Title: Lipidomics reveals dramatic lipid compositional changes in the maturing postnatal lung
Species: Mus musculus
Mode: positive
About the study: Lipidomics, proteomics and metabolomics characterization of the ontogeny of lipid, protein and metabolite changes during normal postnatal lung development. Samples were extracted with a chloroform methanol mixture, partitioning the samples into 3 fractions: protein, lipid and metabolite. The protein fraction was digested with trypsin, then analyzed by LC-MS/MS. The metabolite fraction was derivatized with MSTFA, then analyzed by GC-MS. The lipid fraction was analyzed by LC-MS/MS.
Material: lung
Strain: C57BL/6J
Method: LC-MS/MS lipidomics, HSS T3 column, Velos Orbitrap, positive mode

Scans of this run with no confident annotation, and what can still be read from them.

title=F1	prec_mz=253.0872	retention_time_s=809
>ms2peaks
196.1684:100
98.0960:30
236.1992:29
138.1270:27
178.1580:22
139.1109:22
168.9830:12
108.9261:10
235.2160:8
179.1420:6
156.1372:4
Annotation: Low-mass fragments fit 139.1109 C9H15O+.

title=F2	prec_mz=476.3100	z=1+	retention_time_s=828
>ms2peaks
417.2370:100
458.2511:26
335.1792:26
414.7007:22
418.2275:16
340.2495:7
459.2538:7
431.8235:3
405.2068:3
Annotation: A weak lead: LPC 16:1, C24H48NO7P, [M+H-H2O]+.
Peak formulas, by exact mass: 417.2370 C21H38O6P+ (C3H9N lost)

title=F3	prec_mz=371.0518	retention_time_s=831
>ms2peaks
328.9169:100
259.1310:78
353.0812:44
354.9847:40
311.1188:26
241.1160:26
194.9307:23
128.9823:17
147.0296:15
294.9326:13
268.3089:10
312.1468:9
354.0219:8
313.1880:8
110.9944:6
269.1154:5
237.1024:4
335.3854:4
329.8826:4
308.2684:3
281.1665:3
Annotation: Reads as metal adduct ion. A better scan would help confirm this.

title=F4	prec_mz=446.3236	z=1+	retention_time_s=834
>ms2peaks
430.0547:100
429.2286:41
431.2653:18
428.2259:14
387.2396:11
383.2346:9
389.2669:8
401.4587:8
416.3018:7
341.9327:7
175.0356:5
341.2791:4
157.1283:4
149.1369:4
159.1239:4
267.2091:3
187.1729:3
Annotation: Ion formula probably C27H44NO4+. Some main peaks are unassigned, so the spectrum may be mixed.

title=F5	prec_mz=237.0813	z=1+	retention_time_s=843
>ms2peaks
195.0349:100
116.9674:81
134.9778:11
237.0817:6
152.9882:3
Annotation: Likely calcium adduct ion: CaC8H21O3S+.

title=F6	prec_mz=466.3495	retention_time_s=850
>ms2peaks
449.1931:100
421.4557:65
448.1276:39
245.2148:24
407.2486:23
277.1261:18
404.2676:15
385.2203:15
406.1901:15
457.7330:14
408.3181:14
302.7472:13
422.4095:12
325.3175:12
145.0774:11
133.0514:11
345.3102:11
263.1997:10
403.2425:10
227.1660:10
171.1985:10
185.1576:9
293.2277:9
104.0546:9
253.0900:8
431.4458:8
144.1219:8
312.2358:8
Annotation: Not annotated.

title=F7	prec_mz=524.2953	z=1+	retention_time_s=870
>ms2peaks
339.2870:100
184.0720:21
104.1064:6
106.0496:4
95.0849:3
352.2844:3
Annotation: A weak lead: LPS 18:1, C24H46NO9P, [M+H]+.
Peak formulas, by exact mass: 104.1064 C5H14NO+ | 184.0720 C5H15NO4P+ | 339.2870 C21H39O3+ (C3H8NO6P lost)

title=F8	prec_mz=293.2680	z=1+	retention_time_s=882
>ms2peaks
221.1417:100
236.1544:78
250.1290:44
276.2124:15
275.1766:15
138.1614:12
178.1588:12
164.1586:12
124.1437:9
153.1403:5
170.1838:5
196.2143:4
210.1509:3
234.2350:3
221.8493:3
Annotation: Ion formula C17H33N4+; adduct and structure open. A better scan would help confirm this. Some main peaks are unassigned, so the spectrum may be mixed.

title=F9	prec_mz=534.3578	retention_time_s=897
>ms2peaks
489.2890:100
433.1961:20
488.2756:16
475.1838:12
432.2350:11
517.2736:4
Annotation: Candidate ion formulas, none certain: C27H52NO9+ (41% of fragment height).

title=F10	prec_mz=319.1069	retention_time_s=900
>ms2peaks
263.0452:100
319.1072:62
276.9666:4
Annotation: Candidate ion formulas, none certain: C17H20O4P+ (67% of fragment height). Top candidate: [M+H]+ of C17H19O4P. Precursor loses C4H8 to 263.0452.

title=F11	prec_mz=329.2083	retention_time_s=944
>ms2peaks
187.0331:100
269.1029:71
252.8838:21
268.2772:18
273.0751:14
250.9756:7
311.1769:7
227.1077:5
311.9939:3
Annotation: Ion formula C21H29O3+; adduct and structure open. A better scan would help confirm this. Some main peaks are unassigned, so the spectrum may be mixed.

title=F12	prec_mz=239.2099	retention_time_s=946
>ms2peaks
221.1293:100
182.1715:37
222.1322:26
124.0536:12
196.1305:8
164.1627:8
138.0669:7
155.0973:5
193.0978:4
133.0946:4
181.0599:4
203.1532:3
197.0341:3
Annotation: Ion formula C14H27N2O+; adduct and structure open. A better scan would help confirm this. Some main peaks are unassigned, so the spectrum may be mixed.

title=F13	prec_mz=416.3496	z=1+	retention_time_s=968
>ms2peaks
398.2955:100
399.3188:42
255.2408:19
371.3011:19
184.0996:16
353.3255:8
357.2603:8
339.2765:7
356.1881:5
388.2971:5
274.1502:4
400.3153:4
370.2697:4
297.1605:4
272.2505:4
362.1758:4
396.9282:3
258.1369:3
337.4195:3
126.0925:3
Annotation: Ion formula probably C27H46NO2+. Some main peaks are unassigned, so the spectrum may be mixed.

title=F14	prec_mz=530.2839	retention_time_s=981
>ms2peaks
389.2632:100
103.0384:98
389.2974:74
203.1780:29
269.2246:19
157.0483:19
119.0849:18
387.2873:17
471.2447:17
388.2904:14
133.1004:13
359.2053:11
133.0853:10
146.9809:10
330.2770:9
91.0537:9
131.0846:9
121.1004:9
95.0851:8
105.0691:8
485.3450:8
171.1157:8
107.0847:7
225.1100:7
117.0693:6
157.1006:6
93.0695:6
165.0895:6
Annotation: Ion formula C26H45NO8P+; adduct and structure open. Likely class: Glycerophospholipids.
Peak formulas, by exact mass: 91.0537 C7H7+ | 93.0695 C7H9+ | 95.0851 C7H11+ | 103.0384 C4H7O3+ | 105.0691 C8H9+ | 107.0847 C8H11+ | 117.0693 C9H9+ | 119.0849 C9H11+ | 121.1004 C9H13+ | 131.0846 C10H11+ | 133.0853 C6H13O3+ | 133.1004 C10H13+ | 157.0483 C7H9O4+ | 157.1006 C12H13+ | 165.0895 C10H13O2+ | 171.1157 C13H15+ | 203.1780 C15H23+ | 225.1100 C12H17O4+ | 269.2246 C20H29+ | 330.2770 C22H36NO+ | 387.2873 C25H39O3+ (CH6NO5P lost)

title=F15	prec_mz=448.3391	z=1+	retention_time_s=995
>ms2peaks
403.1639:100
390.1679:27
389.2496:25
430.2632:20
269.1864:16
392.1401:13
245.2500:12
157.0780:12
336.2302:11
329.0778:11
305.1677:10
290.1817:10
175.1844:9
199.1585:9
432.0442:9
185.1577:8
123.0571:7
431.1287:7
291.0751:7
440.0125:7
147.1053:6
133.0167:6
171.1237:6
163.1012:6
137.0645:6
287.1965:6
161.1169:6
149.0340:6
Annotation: Ion formula probably C27H46NO4+. Some main peaks are unassigned, so the spectrum may be mixed.
